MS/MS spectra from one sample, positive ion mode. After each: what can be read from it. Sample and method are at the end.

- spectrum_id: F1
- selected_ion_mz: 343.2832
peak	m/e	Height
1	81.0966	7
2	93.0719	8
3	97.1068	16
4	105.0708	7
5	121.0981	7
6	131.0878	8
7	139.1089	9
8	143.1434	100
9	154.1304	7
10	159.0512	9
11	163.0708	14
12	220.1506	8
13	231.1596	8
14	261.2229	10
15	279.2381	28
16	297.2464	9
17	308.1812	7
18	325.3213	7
Ion formula probably C20H39O4+. A better scan would help confirm this. RT 381 s.
Annotated peaks: m/z 105.0708 C8H9+; m/z 143.1434 C9H19O+; m/z 231.1596 C12H23O4+; m/z 261.2229 C18H29O+ (C2H10O3 lost)

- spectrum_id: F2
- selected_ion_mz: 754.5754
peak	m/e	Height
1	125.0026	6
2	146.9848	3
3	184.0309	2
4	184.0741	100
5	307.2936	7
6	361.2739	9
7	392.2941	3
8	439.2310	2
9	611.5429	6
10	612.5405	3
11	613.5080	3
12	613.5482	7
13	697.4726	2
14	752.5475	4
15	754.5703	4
Ion formula probably C43H81NO7P+. RT 383 s.
Annotated peaks: m/z 184.0741 C5H15NO4P+; m/z 361.2739 C23H37O3+; m/z 611.5429 C41H71O3+; m/z 754.5703 C43H81NO7P+ (precursor)

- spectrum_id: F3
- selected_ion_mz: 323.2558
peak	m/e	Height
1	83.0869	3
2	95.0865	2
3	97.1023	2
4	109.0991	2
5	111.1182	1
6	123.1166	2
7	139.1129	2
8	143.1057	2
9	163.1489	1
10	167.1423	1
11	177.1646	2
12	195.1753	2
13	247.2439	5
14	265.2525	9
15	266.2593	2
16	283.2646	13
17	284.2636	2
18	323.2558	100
Ion formula probably C18H36NaO3+. RT 379 s.
Annotated peaks: m/z 95.0865 C7H11+; m/z 97.1023 C7H13+; m/z 111.1182 C8H15+; m/z 123.1166 C9H15+; m/z 139.1129 C9H15O+; m/z 163.1489 C12H19+; m/z 167.1423 C9H20NaO+; m/z 177.1646 C13H21+; m/z 195.1753 C13H23O+; m/z 247.2439 C18H31+ (H5NaO3 lost); m/z 283.2646 C18H35O2+ (HNaO lost); m/z 323.2558 C18H36NaO3+ (precursor)

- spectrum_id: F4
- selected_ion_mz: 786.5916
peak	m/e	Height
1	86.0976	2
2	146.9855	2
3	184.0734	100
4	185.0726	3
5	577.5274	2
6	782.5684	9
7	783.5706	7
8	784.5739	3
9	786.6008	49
Probably PC 36:3, C44H82NO8P, as [M+H]+. What was isolated is the M+2 isotope of that ion. RT 383 s.

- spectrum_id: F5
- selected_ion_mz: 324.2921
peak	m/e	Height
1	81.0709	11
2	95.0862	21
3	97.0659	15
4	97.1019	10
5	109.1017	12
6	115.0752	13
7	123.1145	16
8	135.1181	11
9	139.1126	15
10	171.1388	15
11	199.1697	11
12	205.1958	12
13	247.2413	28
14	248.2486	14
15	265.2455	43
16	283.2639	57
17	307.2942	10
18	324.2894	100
Low-mass fragments fit 171.1388 C10H19O2+, 139.1126 C9H15O+, 109.1017 C8H13+, 97.1019 C7H13+, 95.0862 C7H11+. RT 381 s.

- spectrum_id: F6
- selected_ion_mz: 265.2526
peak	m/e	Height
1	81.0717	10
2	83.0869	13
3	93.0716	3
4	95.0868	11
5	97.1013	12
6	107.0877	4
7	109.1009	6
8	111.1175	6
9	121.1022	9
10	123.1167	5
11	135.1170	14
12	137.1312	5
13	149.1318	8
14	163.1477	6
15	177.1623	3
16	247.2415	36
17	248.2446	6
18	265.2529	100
Likely formula C18H34O2 ([M+H-H2O]+, ion C18H33O+). A better scan would help confirm this. RT 380 s.
Annotated peaks: m/z 83.0869 C6H11+; m/z 95.0868 C7H11+; m/z 97.1013 C7H13+; m/z 109.1009 C8H13+; m/z 111.1175 C8H15+; m/z 121.1022 C9H13+; m/z 123.1167 C9H15+; m/z 135.1170 C10H15+; m/z 265.2529 C18H33O+ (precursor)

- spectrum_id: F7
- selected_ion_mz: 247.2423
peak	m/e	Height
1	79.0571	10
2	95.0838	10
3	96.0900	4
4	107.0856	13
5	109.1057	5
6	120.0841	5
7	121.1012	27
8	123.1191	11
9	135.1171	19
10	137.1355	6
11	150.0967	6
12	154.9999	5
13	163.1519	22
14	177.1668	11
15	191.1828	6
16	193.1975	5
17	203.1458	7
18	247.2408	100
Low-mass fragments fit 135.1171 C10H15+, 121.1012 C9H13+, 107.0856 C8H11+. RT 380 s.

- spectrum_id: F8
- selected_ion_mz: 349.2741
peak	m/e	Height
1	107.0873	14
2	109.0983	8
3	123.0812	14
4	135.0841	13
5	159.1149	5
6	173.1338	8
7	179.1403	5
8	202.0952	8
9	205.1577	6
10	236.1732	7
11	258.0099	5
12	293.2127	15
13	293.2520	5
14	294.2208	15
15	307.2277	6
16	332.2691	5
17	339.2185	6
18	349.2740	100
The ion is C22H37O3+. RT 382 s.

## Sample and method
Source: Homo sapiens
MS platform: impact
Clinical group: healthy
Extract: ethanol-water (9:1)
Time: day 6
Method: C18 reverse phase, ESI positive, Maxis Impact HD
Material: feces
Project: Malawi Legume Study
Keywords: Stool, metabolomics
Repository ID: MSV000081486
